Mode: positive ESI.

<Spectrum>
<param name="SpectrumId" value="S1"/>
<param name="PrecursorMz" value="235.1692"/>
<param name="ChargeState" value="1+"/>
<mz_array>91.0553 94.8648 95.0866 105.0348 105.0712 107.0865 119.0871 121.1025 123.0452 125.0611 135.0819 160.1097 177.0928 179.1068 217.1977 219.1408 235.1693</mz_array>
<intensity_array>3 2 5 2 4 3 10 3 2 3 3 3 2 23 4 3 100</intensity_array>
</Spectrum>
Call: Composition C15H23O2+; not identified further. This scan alone may not settle the call. Estimated probability 0.97. Retention time: 0.2 min.
Ranked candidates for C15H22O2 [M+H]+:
  Petasol, C=C(C)C1CC2(C)C(=CC1=O)CCC(O)C2C, p=0.16
  C=C(C)C1(O)CCC2=CC(=O)CC(C)C2(C)C1, p=0.06
  Acremeremophilane G, C=C(C)C1CC2(C)C(=CC1=O)CC(O)CC2C, p=0.05
  not listed, p=0.73
Assigned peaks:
  91.0553: C7H7+
  95.0866: C7H11+
  105.0348: C7H5O+
  105.0712: C8H9+
  107.0865: C8H11+
  121.1025: C9H13+
  123.0452: C7H7O2+
  125.0611: C7H9O2+
  135.0819: C9H11O+
  179.1068: C11H15O2+ loss of C4H8
  235.1693: C15H23O2+ (precursor)

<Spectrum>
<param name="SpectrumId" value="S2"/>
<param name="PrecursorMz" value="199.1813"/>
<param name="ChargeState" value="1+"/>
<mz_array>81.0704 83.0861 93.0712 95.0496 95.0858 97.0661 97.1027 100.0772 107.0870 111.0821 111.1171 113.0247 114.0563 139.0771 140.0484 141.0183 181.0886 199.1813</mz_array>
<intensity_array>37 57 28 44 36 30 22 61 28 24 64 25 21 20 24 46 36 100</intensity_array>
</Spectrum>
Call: Tentative composition C11H23N2O+. This ion alone may not settle the call. Retention time: 0.2 min.

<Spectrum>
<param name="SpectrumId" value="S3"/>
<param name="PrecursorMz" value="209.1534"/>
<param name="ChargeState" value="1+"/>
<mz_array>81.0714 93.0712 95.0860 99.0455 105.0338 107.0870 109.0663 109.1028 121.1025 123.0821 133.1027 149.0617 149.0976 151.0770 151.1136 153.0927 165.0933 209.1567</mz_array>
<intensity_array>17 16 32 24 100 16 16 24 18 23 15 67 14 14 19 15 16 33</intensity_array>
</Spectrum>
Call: Composition C13H21O2+; not identified further. This scan alone may not settle the call. Retention time: 0.2 min.

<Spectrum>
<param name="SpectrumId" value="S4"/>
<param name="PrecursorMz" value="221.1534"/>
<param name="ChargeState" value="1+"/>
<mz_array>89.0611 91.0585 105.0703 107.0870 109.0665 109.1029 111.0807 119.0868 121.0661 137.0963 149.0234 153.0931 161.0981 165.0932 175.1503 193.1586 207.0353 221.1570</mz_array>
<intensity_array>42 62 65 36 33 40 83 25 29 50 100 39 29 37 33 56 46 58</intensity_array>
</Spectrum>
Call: Possibly a dimer of the ion at 111.0807. Precursor loses CO to 193.1586. Low-mass fragments fit 111.0807 C7H11O+, 105.0703 C8H9+. No formula scored well. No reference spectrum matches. Retention time: 0.2 min.

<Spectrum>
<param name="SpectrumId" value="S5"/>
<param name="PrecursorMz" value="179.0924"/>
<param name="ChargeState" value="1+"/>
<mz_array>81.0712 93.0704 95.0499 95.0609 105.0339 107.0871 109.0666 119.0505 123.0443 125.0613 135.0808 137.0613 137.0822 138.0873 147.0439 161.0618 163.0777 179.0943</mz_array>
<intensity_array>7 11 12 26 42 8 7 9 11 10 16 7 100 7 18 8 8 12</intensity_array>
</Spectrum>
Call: Tentative composition C8H11N4O+. This scan alone may not settle the call. Estimated probability 0.76. Retention time: 0.2 min.
Assigned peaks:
  81.0712: C6H9+ loss of C2H2N4O
  95.0499: C6H7O+ loss of C2H4N4
  95.0609: C5H7N2+ loss of C3H4N2O
  137.0822: C6H9N4+ loss of C2H2O
  147.0439: C7H5N3O+•
  179.0943: C8H11N4O+ (precursor)

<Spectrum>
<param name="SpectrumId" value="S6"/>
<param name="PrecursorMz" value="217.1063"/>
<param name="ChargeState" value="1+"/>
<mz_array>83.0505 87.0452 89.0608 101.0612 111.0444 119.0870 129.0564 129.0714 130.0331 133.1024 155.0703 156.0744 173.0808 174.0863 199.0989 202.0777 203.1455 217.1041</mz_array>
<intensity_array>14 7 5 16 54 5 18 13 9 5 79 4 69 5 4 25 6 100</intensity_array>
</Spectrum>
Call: Formula candidates: C10H17O5+, score 0.61. The first would be C10H16O5 as [M+H]+. Assuming C10H17O5+: main product ions: 173.0808 C8H13O4+, 155.0703 C8H11O3+, 111.0444 C6H7O2+, 89.0608 C4H9O2+, 87.0452 C4H7O2+. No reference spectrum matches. Retention time: 0.2 min.

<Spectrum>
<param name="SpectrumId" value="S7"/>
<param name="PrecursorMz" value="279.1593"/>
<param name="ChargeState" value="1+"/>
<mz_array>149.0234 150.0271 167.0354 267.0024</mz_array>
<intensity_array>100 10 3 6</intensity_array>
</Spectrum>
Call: [M+H]+ of C16H22O4; best candidate, uncertain: MEHP, CCCCC(CC)COC(=O)c1ccccc1C(=O)O. Estimated probability 0.64. Retention time: 0.2 min.
Ranked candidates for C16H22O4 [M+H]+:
  MEHP, CCCCC(CC)COC(=O)c1ccccc1C(=O)O, p=0.64
  Octyl hydrogen phthalate, CCCCCCCCOC(=O)c1ccccc1C(=O)O, p=0.04
  not listed, p=0.32
Assigned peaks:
  149.0234: C8H5O3+

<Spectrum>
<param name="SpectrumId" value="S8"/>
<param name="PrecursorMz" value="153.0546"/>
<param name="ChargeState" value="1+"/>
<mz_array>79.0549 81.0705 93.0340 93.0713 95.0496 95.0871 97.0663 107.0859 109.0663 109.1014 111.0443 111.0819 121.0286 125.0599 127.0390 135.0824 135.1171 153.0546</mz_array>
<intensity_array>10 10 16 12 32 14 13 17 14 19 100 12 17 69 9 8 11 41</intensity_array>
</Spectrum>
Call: Likely formula C8H8O3 ([M+H]+, ion C8H9O3+). Estimated probability 0.75. Retention time: 0.2 min.
Assigned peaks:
  79.0549: C6H7+ loss of C2H2O3
  81.0705: C6H9+ loss of C2O3
  93.0340: C6H5O+ loss of C2H4O2
  95.0496: C6H7O+ loss of C2H2O2
  111.0443: C6H7O2+ loss of C2H2O
  121.0286: C7H5O2+ loss of CH4O
  125.0599: C7H9O2+ loss of CO
  127.0390: C6H7O3+ loss of C2H2
  153.0546: C8H9O3+ (precursor)

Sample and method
Listed for the study as a whole: Homo sapiens, environmental samples
Instrument: Orbitrap (Q-Exactive)
Study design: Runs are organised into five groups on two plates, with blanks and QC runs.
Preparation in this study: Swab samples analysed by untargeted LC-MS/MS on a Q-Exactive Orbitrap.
Material: swab
